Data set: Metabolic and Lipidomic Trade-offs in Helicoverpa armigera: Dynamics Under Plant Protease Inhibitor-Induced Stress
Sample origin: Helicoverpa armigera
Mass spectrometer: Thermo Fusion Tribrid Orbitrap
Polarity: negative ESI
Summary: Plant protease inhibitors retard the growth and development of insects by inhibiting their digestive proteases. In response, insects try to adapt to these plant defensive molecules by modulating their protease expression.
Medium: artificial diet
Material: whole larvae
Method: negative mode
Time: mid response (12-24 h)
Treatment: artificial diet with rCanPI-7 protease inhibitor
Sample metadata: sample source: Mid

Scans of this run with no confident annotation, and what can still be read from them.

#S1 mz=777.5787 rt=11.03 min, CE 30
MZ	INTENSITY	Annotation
717.5575	1000	C39H78N2O7P- (C2H4O2 lost)
253.2174	841	C16H29O2-
254.2208	556
168.0430	521	C4H11NO4P-
255.2330	431	C16H31O2-
281.2487	420	C18H33O2-
227.2018	382	C14H27O2-
282.2520	302
256.2363	302
228.2050	180
Call: A weak lead: SM 35:1;O3, C40H81N2O7P, [M+HCOO]-. The spectrum may be mixed.

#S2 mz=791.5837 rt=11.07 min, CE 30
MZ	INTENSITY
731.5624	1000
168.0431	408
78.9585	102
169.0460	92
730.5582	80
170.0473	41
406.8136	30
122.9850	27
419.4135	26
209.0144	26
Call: A weak lead: SM 36:2;O3, C41H81N2O7P, [M+HCOO]-. The selected precursor is its M+2 isotope peak.

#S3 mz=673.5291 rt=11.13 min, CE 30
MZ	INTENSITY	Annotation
673.5290	1000	C37H74N2O6P- precursor
140.0117	405	C2H7NO4P-
78.9589	92	O3P-
277.1225	81
255.2334	19	C16H31O2-
617.9127	14
391.2256	13
602.3108	13
215.0055	13
459.8866	13
Call: A weak lead: PE-Cer 35:1;O2, C37H75N2O6P, [M-H]-.

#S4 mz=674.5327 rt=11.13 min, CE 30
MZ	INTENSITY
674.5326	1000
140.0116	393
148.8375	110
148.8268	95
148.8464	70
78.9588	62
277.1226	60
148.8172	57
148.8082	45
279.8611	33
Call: A weak lead: PE-Cer 35:1;O2, C37H75N2O6P, [M-H]-. The selected precursor is its M+1 isotope peak.

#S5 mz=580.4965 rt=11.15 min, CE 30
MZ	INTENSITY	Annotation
504.4788	1000	C33H62NO2- (C2H4O3 lost)
310.3116	524	C20H40NO-
534.4896	497	C34H64NO3- (CH2O2 lost)
205.1598	263	C14H21O-
336.3272	165	C22H42NO-
223.1703	133	C14H23O2-
283.2649	92	C18H35O2-
284.2676	88
282.2803	86	C18H36NO-
296.2312	85
Call: Tentative composition C35H66NO5-. Likely class: Fatty Acyls.

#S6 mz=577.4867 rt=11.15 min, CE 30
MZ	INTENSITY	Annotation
283.2644	1000	C18H35O2-
281.2486	605	C18H33O2-
313.2385	594	C18H33O4-
311.2226	233	C18H31O4-
295.2279	183	C18H31O3-
293.2119	169	C18H29O3-
577.4844	96	C36H65O5- precursor
277.2171	47	C18H29O2-
275.2014	35
171.1025	34
Call: C36H65O5-; most likely C36H66O5 as [M-H]-. No structure assigned. Likely class: Fatty Acyls. A better scan would help confirm this.

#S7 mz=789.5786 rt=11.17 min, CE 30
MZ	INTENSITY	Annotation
729.5559	1000	C40H78N2O7P- (C2H4O2 lost)
168.0431	482	C4H11NO4P-
78.9589	81	O3P-
81.0610	33
122.9852	29
279.2326	22
280.2373	22
Call: Probably SM 36:2;O3, C41H81N2O7P, as [M+HCOO]-.

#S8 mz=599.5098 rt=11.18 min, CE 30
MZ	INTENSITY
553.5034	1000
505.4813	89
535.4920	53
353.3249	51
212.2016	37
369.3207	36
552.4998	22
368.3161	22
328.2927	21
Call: Composition C35H68NO6-; not identified further. The selected precursor is its M+1 isotope peak.

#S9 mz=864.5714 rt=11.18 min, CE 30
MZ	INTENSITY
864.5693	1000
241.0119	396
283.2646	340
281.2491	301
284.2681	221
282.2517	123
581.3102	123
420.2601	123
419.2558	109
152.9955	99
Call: Lipid PI 36:1 (C45H85O13P, [M-H]-); chains and positions are not fixed. The selected precursor is its M+1 isotope peak.

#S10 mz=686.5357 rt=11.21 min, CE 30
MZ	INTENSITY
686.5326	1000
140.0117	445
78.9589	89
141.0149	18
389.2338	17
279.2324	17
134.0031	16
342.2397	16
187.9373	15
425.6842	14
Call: Probably PE-Cer 36:2;O2, C38H75N2O6P, as [M-H]-. The selected precursor is its M+1 isotope peak.

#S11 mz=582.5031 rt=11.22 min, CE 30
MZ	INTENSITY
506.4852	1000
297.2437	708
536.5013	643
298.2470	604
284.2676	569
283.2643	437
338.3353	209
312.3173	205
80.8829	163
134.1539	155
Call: Tentative composition C35H66NO5-. The selected precursor is its M+2 isotope peak.

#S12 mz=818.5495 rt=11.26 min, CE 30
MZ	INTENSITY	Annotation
279.2329	1000	C18H31O2-
281.2487	995	C18H33O2-
768.5534	104
506.3251	43
504.3106	34
224.0692	22
Call: Tentative composition C44H82ClNO8P-.

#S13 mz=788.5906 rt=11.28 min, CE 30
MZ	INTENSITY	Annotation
562.5208	1000	C36H68NO3-
279.2335	715	C18H31O2-
580.5313	452	C36H70NO4-
241.2178	406	C15H29O2-
89.0243	333	C3H5O3-
119.0348	323	C4H7O4-
101.0242	301	C4H5O3-
742.5842	282	C42H80NO9- (CH2O2 lost)
283.2650	174	C18H35O2-
281.2484	151	C18H33O2-
Call: Tentative composition C43H82NO11-.

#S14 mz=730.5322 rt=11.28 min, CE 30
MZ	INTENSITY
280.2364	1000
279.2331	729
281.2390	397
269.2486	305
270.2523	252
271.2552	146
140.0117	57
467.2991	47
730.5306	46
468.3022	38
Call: Tentative composition C40H75NO8P-. The selected precursor is its M+2 isotope peak.

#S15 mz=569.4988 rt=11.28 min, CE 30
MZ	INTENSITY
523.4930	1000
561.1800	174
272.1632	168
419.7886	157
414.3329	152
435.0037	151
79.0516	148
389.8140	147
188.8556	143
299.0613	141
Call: Composition C34H66NO5-; not identified further. The selected precursor is its M+1 isotope peak.

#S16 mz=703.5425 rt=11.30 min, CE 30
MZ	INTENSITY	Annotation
703.5400	1000	C38H76N2O7P- precursor
140.0117	887	C2H7NO4P-
78.9590	201	O3P-
282.2516	77
281.2486	74	C18H33O2-
241.2171	49	C15H29O2-
242.2209	31
267.2332	29
268.2365	28
131.9663	25
Call: Tentative composition C38H76N2O7P-. This ion alone may not settle the call.

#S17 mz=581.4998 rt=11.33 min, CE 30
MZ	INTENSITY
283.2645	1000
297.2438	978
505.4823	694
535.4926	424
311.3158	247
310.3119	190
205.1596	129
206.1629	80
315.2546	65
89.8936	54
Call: Tentative composition C35H66NO5-. The selected precursor is its M+1 isotope peak.

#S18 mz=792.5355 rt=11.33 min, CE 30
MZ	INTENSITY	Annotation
279.2329	1000	C18H31O2-
732.5743	566
255.2331	280	C16H31O2-
168.0430	195
742.5402	51
731.5696	44
462.2994	32
724.5303	31
281.2488	30
78.9587	28
Call: A weak lead: PC 34:2, C42H80NO8P, [M+Cl]-.

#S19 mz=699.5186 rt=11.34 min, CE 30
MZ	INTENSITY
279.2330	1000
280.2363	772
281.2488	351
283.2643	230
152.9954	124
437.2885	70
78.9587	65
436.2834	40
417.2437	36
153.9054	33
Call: Probably PE O-34:3, C39H74NO7P, as [M-H]-. The selected precursor is its M+1 isotope peak.

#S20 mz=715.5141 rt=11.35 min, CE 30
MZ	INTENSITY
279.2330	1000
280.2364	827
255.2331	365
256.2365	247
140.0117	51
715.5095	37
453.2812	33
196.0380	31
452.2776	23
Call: Formula: undetermined. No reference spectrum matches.

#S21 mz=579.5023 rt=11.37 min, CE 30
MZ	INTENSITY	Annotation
283.2643	1000	C18H35O2-
295.2281	523	C18H31O3-
313.2389	179	C18H33O4-
281.2485	131	C18H33O2-
297.2435	109	C18H33O3-
277.2168	85	C18H29O2-
284.2679	54
579.5010	52	C36H67O5- precursor
491.3453	45
407.4038	40
Call: Tentative composition C36H67O5-. Likely class: Fatty Acyls.

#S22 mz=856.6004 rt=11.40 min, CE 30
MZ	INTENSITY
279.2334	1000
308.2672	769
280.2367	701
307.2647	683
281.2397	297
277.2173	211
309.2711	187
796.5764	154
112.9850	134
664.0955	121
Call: Tentative composition C47H85NO10P-. The selected precursor is its M+2 isotope peak.

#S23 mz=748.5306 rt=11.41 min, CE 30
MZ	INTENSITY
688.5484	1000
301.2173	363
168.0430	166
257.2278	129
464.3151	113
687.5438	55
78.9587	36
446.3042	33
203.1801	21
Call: Tentative composition C43H75NO7P-. The spectrum may be mixed.

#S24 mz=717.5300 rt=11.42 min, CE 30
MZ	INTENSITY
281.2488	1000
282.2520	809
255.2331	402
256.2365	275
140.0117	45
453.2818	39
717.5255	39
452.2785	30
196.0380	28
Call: A weak lead: PE 34:1, C39H76NO8P, [M-H]-. The selected precursor is its M+1 isotope peak.

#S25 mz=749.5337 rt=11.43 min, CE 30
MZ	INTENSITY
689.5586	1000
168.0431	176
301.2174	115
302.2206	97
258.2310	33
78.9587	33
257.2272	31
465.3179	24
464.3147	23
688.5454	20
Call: Tentative composition C43H75NO7P-. The selected precursor is its M+1 isotope peak. The spectrum may be mixed.

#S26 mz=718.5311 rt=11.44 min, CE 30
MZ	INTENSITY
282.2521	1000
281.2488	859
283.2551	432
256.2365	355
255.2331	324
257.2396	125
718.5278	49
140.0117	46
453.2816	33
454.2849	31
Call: Tentative composition C39H75NO8P-. The selected precursor is its M+2 isotope peak.

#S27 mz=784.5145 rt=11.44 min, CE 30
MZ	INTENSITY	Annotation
281.2487	1000	C18H33O2-
255.2331	359	C16H31O2-
716.5239	98
452.2787	48	C21H43NO7P-
279.2331	25
769.5409	21
Call: Tentative composition C40H76NNaO10P-. This ion alone may not settle the call.

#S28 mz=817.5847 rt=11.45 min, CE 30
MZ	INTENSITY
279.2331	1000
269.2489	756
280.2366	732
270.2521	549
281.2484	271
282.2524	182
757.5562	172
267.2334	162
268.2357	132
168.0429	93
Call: Tentative composition C44H83NO10P-.

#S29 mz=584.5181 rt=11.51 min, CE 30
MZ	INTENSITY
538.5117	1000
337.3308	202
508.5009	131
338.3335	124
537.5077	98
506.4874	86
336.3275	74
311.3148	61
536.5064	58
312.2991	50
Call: Tentative composition C35H68NO5-. The selected precursor is its M+2 isotope peak.

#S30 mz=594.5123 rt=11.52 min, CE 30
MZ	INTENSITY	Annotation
518.4942	1000	C34H64NO2- (C2H4O3 lost)
548.5063	425	C35H66NO3- (CH2O2 lost)
310.3120	273	C20H40NO-
219.1756	168	C15H23O-
336.3284	164	C22H42NO-
324.3265	135	C21H42NO-
205.1604	133	C14H21O-
224.2019	112	C14H26NO-
379.1907	99
296.2962	90	C19H38NO-
Call: Tentative composition C36H68NO5-.
